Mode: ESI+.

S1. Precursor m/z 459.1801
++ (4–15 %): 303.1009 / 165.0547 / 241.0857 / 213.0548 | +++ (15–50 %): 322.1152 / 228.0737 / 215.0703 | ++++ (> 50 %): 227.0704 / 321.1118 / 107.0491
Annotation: Best ion formula, uncertain: C28H27O6+. (p = 0.61). RT 293 s.

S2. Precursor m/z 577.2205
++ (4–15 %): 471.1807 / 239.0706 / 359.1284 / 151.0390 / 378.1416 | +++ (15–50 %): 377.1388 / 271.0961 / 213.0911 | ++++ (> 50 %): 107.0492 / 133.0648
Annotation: Tentative formulas, best first: C36H33O7+ (score 0.26, explains 94%). RT 294 s.

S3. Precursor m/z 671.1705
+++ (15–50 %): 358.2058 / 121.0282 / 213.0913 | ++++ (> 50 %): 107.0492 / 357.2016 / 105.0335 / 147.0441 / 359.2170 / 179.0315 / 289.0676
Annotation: No confident match or formula. RT 292 s.

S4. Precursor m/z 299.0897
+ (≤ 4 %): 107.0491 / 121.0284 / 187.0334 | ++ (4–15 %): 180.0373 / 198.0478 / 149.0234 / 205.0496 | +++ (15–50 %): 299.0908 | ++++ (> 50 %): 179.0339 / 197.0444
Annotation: Main product ions: 197.0444 C9H9O5+, 179.0339 C9H7O4+, 149.0234 C8H5O3+. Best ion formula, uncertain: C17H15O5+. Possibly formed in the source. (p = 0.51). RT 289 s.

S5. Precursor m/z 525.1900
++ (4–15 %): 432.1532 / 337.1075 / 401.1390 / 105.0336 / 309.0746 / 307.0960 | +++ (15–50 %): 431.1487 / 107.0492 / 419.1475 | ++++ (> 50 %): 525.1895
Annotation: Not annotated. RT 293 s.

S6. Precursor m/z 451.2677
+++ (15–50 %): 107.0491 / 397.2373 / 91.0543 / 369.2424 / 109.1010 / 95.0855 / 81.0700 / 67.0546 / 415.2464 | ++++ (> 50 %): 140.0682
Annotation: Neutral losses: 2 H2O to 415.2464, 3 H2O to 397.2373. Small ions: 109.1010 C8H13+, 95.0855 C7H11+, 91.0543 C7H7+, 81.0700 C6H9+, 67.0546 C5H7+. RT 286 s.

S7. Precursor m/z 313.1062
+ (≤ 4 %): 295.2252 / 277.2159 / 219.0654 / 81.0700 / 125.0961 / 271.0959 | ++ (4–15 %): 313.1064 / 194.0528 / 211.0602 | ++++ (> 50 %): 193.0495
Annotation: Assigned ions: 211.0602 C10H11O5+, 193.0495 C10H9O4+. Best ion formula, uncertain: C18H17O5+. (p = 0.72). RT 293 s.
Ranked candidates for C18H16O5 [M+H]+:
C=CCc1c(O)cc(O)c2c1OC(c1ccc(O)cc1)CC2=O (16%)
C=CCc1c(O)cc(O)c(C(=O)C=Cc2ccc(O)cc2)c1O (8%)
C=CCc1c(O)cc2c(c1O)C(=O)CC(c1ccc(O)cc1)O2 (8%)
something else (68%)

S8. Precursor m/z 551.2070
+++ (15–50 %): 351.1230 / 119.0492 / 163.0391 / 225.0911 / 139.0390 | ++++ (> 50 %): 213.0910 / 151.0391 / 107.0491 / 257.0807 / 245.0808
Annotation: Tentative formulas, best first: C22H35N2O14+ (score 0.08, explains 100%). RT 287 s.

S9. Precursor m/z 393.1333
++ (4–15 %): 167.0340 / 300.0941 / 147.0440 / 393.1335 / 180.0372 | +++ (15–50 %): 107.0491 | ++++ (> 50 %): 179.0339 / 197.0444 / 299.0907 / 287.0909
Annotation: Tentatively methylphelligrin A, COc1cc2c(c(O)c1Cc1ccccc1O)C(=O)CC(c1ccc(O)cc1)O2 or a related isomer (C23H20O6, [M+H]+). Likely class: Diarylheptanoids. (p = 0.52). RT 287 s.
Ranked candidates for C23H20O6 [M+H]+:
COc1cc(O)c(Cc2ccccc2O)c(O)c1C(=O)C=Cc1ccc(O)cc1 (17%)
methylphelligrin A, COc1cc2c(c(O)c1Cc1ccccc1O)C(=O)CC(c1ccc(O)cc1)O2 (14%)
Methylphelligrin B, COc1cc(O)c2c(c1Cc1ccccc1O)OC(c1ccc(O)cc1)CC2=O (11%)
COc1cc(O)c(Cc2ccccc2O)c2c1C(=O)CC(c1ccc(O)cc1)O2 (in silico) (10%)
something else (48%)

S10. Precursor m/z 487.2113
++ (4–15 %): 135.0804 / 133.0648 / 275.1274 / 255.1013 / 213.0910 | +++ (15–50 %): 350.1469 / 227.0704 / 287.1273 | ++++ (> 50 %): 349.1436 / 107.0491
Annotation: Tentative formulas, best first: C22H35N2O8S+ (score 0.19, explains 100%). RT 289 s.

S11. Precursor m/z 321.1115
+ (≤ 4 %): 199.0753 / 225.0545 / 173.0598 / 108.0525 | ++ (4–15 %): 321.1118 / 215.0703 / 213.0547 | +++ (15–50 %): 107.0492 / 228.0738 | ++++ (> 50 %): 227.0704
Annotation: Best ion formula, uncertain: C20H17O4+. (p = 0.65). RT 295 s.

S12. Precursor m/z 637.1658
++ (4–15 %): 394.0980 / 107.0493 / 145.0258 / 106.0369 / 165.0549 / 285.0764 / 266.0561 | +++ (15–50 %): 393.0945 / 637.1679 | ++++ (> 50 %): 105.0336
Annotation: Best ion formula, uncertain: C34H30NaO11+. This ion alone may not settle the call. (p = 0.73). RT 290 s.

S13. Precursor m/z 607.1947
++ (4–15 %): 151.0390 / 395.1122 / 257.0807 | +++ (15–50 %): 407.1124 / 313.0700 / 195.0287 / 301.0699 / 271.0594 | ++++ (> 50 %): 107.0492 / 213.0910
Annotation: Main product ions: 407.1124 C23H19O7+, 213.0910 C14H13O2+, 107.0492 C7H7O+. Likely formula C36H30O9 ([M+H]+, ion C36H31O9+). (p = 0.77). RT 286 s.

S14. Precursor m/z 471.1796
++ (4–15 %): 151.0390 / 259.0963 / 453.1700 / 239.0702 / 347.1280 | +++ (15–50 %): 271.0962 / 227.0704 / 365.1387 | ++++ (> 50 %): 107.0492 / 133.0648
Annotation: Fragment formulas: 365.1387 C22H21O5+, 271.0962 C16H15O4+, 227.0704 C14H11O3+, 151.0390 C8H7O3+, 133.0648 C9H9O+, 107.0492 C7H7O+. Best ion formula, uncertain: C29H27O6+. (p = 0.83). RT 290 s.

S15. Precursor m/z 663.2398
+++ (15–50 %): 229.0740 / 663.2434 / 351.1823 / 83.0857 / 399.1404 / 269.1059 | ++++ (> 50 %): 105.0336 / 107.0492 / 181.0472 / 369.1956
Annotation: Best ion formula, uncertain: C34H40NaO12+. (p = 0.57). RT 291 s.

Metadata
Sample origin: Mus musculus
Mass spectrometer: Q Exactive
Study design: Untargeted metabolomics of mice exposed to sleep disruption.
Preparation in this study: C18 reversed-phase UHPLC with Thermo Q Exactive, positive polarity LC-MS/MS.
Treatment: sleep disruption (group not specified)
Strain: C57BL/6N
Method: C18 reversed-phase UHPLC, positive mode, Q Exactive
Dataset: ONR MouseStudy
Tags: Sleep disruption
